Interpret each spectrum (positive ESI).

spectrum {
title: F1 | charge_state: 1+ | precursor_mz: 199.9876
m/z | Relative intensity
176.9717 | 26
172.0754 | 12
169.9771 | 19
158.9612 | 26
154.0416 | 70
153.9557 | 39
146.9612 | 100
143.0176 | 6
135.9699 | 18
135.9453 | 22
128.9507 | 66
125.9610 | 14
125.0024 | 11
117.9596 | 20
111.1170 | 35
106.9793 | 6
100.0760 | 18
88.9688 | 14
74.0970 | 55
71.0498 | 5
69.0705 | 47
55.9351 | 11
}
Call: Probably not a sample metabolite as such: iron adduct ion, FeC5H8N2O3+. Retention 11.5 min. CE 30.

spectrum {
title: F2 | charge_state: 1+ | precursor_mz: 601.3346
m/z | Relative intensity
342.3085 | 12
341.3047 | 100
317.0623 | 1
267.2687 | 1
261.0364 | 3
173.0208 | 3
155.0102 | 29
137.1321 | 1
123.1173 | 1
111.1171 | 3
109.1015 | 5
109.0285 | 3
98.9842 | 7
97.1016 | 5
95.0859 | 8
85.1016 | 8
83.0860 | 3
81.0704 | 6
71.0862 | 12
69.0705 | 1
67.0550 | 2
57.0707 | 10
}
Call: Likely the lipid LPI 18:0 (C27H53O12P, [M+H]+). Retention 11.5 min. CE 30.
Fragment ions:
  m/z 57.0707 C4H9+
  m/z 71.0862 C5H11+
  m/z 81.0704 C6H9+
  m/z 85.1016 C6H13+
  m/z 95.0859 C7H11+
  m/z 97.1016 C7H13+
  m/z 98.9842 H4O4P+
  m/z 109.1015 C8H13+
  m/z 155.0102 C3H8O5P+
  m/z 341.3047 C21H41O3+

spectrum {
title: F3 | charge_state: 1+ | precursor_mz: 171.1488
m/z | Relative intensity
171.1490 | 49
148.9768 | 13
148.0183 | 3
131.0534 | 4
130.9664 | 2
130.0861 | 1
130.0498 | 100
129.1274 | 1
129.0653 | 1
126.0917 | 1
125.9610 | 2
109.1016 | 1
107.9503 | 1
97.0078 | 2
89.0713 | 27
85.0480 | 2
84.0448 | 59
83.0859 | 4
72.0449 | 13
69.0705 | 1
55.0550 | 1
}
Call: Best ion formula, uncertain: C9H19N2O+. Retention 11.4 min. CE 30.

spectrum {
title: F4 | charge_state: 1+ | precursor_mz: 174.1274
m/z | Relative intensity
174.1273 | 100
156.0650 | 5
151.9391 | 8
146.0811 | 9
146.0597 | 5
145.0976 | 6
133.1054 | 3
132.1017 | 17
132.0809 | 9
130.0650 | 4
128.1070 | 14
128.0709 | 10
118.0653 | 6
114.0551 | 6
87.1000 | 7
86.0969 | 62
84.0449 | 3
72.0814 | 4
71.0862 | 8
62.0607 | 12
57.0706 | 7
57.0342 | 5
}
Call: Best ion formula, uncertain: C12H16N+. The spectrum may be mixed. Retention 11.4 min. CE 30.
Structure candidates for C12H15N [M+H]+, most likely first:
  13% 3-(2-methylpropyl)-1H-indole, CC(C)Cc1c[nH]c2ccccc12
  6% 3-butyl-1H-indole, CCCCc1c[nH]c2ccccc12
  81% none of these
Fragment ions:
  m/z 57.0706 C4H9+ (C8H7N lost)
  m/z 71.0862 C5H11+ (C7H5N lost)
  m/z 72.0814 C4H10N+ (C8H6 lost)
  m/z 86.0969 C5H12N+ (C7H4 lost)
  m/z 118.0653 C8H8N+ (C4H8 lost)
  m/z 130.0650 C9H8N+ (C3H8 lost)
  m/z 132.0809 C9H10N+ (C3H6 lost)
  m/z 174.1273 C12H16N+ precursor

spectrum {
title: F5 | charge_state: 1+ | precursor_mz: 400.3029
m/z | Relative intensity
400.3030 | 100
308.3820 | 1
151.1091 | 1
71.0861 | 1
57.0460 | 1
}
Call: Ion formula C20H43NNaO5+; adduct and structure open. Likely class: Organonitrogen compounds. Another ion of the same compound would help confirm this. Retention 11.5 min. CE 30.
Fragment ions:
  m/z 71.0861 C5H11+
  m/z 151.1091 C8H16NaO+
  m/z 400.3030 C20H43NNaO5+ precursor

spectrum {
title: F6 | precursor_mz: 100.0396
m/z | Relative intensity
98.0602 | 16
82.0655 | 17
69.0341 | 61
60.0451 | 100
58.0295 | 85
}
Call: C4H6NO2+; most likely C4H5NO2 as [M+H]+. No structure assigned. The spectrum may be mixed. Retention 11.4 min. CE 30.
Fragment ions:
  m/z 58.0295 C2H4NO+ (C2H2O lost)

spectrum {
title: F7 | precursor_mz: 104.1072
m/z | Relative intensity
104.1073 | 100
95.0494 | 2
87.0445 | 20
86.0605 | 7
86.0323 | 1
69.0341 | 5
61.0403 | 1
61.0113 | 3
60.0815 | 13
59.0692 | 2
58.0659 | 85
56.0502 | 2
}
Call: Best structure, with high confidence: Choline, C[N+](C)(C)CCO (C5H14NO, [M]+). This scan alone may not settle the call. The spectrum may be mixed. Retention 11.5 min. CE 30.
Structure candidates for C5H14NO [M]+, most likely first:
  91% Choline, C[N+](C)(C)CCO
  9% none of these
Fragment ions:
  m/z 58.0659 C3H8N+ dimethyliminium
  m/z 60.0815 C3H10N+ protonated trimethylamine
  m/z 104.1073 C5H14NO+ precursor

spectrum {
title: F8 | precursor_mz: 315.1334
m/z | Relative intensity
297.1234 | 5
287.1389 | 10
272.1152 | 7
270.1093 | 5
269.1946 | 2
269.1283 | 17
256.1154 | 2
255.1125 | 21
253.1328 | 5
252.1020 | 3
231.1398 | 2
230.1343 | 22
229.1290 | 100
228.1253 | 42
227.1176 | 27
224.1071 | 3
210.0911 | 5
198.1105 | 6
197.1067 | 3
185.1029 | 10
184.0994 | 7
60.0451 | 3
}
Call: Ion formula C17H19N2O4+; adduct and structure open. This scan alone may not settle the call. Retention 11.5 min. CE 30.

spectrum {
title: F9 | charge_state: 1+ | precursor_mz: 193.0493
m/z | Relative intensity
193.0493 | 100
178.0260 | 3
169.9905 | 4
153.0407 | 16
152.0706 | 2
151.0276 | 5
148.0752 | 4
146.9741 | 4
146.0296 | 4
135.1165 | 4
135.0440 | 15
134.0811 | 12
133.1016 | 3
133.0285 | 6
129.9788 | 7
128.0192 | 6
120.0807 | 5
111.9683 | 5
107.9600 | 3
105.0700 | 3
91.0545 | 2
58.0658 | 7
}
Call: Mass differences fit C2H4O2 to 133.0285. Small ions: 105.0700 C8H9+, 91.0545 C7H7+, 58.0658 C3H8N+. No formula scored well. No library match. Retention 11.5 min. CE 30.

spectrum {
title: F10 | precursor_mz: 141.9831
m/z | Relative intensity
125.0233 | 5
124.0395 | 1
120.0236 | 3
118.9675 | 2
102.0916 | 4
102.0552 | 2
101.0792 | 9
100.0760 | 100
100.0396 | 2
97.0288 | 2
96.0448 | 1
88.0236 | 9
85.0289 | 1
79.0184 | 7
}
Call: Small ions: 79.0184 C5H3O+. No formula scored well. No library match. The spectrum may be mixed. Retention 11.4 min. CE 30.

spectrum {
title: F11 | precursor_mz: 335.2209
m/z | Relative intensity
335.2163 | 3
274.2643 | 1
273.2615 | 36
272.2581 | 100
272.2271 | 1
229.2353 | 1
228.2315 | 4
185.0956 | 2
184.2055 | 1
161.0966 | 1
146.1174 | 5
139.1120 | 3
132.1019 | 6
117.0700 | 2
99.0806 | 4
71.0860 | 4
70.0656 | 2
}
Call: Ion formula C20H31O4+; adduct and structure open. This scan alone may not settle the call. The spectrum may be mixed. Retention 11.5 min. CE 30.

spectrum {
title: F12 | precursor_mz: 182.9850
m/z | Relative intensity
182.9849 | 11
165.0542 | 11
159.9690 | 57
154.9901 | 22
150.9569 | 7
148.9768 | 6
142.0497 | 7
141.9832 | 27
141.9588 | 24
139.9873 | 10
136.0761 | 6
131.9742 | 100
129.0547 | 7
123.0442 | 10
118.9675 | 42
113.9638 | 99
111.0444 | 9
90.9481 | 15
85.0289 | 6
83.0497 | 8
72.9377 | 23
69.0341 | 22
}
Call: Reads as inorganic or metal-containing ion. Retention 11.5 min. CE 30.

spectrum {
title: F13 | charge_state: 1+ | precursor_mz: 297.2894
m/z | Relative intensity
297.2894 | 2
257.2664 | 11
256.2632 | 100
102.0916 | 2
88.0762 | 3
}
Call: Best ion formula, uncertain: C18H37N2O+. Retention 11.4 min. CE 30.
Fragment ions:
  m/z 256.2632 C16H34NO+ (C2H3N lost)
  m/z 297.2894 C18H37N2O+ precursor

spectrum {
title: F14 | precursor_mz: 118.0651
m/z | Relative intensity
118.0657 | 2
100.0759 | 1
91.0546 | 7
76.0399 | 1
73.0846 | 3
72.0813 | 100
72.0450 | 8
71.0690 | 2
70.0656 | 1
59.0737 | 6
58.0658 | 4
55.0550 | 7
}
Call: Best ion formula, uncertain: C8H8N+. Much of the strong signal is not assigned to this ion. The spectrum may be mixed. Retention 11.4 min. CE 30.

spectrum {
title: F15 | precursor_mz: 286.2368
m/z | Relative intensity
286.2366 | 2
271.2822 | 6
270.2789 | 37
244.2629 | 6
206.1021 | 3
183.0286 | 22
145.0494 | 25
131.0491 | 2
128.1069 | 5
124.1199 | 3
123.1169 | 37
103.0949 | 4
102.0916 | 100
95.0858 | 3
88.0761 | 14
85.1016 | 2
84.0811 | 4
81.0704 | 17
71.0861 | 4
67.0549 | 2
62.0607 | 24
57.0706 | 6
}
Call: Small ions: 123.1169 C9H15+, 102.0916 C5H12NO+, 88.0761 C4H10NO+, 81.0704 C6H9+, 62.0607 C2H8NO+. No formula scored well. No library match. Retention 11.4 min. CE 30.

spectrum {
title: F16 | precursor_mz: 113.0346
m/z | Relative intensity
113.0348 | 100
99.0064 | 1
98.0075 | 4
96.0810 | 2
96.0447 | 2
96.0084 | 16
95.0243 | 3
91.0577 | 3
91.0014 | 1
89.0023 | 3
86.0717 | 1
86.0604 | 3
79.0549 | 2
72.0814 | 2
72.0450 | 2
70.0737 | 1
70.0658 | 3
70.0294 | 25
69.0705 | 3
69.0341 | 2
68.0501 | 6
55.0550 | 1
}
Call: [M+H]+ of C4H4N2O2; best candidate, uncertain: Uracil, O=c1cc[nH]c(=O)[nH]1. Retention 11.5 min. CE 30.
Structure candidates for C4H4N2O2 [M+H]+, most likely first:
  56% Uracil, O=c1cc[nH]c(=O)[nH]1
  44% none of these
Fragment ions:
  m/z 70.0294 C3H4NO+ (HNCO lost)
  m/z 95.0243 C4H3N2O+ (H2O lost)
  m/z 96.0084 C4H2NO2+ (NH3 lost)
  m/z 113.0348 C4H5N2O2+ precursor

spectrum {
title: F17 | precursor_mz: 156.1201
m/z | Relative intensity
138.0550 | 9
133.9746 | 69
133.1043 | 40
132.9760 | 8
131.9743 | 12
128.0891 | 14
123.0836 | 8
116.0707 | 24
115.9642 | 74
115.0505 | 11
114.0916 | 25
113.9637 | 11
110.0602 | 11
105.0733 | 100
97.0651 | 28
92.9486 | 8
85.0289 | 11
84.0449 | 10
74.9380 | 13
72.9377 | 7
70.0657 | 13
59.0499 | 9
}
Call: No formula scored well. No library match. The spectrum may be mixed. Retention 11.5 min. CE 30.

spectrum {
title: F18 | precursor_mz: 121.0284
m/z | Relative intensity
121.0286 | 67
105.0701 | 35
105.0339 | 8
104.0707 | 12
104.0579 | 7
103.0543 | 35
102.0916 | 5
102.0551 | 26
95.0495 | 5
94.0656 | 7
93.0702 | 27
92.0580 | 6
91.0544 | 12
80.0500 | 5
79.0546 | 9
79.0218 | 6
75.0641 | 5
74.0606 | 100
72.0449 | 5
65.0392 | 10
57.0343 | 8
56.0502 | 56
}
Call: Best ion formula, uncertain: C7H5O2+. This spectrum alone may not be enough to confirm it. Retention 11.4 min. CE 30.

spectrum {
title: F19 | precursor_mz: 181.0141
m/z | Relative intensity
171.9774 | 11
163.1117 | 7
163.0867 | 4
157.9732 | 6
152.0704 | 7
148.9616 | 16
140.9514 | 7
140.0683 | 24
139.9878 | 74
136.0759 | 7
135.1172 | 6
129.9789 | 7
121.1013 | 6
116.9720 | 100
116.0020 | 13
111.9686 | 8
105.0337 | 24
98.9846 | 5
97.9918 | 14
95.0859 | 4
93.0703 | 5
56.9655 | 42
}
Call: Probably not a sample metabolite as such: nickel adduct ion, NiC6H9N3+. Retention 11.4 min. CE 30.

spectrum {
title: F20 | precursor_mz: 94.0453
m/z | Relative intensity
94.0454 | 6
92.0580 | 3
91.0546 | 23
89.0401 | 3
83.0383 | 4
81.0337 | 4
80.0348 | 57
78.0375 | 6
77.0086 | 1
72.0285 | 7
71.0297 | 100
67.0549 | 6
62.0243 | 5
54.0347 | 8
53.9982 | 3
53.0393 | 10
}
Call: No formula scored well. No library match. Retention 11.4 min. CE 30.

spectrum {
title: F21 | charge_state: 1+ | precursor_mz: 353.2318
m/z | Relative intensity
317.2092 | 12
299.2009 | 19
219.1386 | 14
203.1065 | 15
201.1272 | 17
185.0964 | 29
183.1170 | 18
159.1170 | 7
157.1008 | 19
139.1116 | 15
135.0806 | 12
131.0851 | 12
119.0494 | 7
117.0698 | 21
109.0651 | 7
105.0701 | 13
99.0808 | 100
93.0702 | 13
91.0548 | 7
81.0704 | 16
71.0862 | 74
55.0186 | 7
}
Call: C20H33O5+; most likely C20H32O5 as [M+H]+. No structure assigned. Retention 11.5 min. CE 30.
Structure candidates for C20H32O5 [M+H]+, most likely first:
  30% 13,14-dihydro-15-keto Prostaglandin E2, CCCCCC(=O)CCC1C(O)CC(=O)C1CC=CCCCC(=O)O
  70% none of these
Fragment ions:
  m/z 55.0186 C3H3O+
  m/z 71.0862 C5H11+
  m/z 81.0704 C6H9+
  m/z 91.0548 C7H7+
  m/z 93.0702 C7H9+
  m/z 99.0808 C6H11O+
  m/z 105.0701 C8H9+
  m/z 109.0651 C7H9O+
  m/z 117.0698 C9H9+
  m/z 119.0494 C8H7O+
  m/z 131.0851 C10H11+
  m/z 135.0806 C9H11O+
  m/z 139.1116 C9H15O+
  m/z 157.1008 C12H13+ (C8H20O5 lost)
  m/z 159.1170 C12H15+ (C8H18O5 lost)
  m/z 183.1170 C14H15+ (C6H18O5 lost)
  m/z 185.0964 C13H13O+ (C7H20O4 lost)
  m/z 219.1386 C14H19O2+ (C6H14O3 lost)
  m/z 299.2009 C20H27O2+ (3 H2O lost)

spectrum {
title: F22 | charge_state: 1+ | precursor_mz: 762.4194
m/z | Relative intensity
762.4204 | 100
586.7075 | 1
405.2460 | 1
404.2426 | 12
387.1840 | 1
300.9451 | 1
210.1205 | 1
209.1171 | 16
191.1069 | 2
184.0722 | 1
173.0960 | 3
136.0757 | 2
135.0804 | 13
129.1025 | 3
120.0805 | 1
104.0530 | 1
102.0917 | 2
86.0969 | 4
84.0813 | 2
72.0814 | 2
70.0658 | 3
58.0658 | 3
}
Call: Small ions: 136.0757 C8H10NO+, 135.0804 C9H11O+, 129.1025 C6H13N2O+, 120.0805 C8H10N+, 102.0917 C5H12NO+, 86.0969 C5H12N+, 84.0813 C5H10N+, 72.0814 C4H10N+, 70.0658 C4H8N+, 58.0658 C3H8N+. No formula scored well. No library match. Retention 11.4 min. CE 30.

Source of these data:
Organism: Mus musculus
MS platform: Thermo Q Exactive Orbitrap
Study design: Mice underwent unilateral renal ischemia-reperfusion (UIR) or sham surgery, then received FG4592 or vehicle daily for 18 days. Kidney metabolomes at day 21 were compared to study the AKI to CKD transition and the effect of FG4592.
This injection: material: kidney; treatment: unilateral ischemia-reperfusion (UIR); strain: C57BL/6; method: positive mode; time: day 21 after surgery
Dataset: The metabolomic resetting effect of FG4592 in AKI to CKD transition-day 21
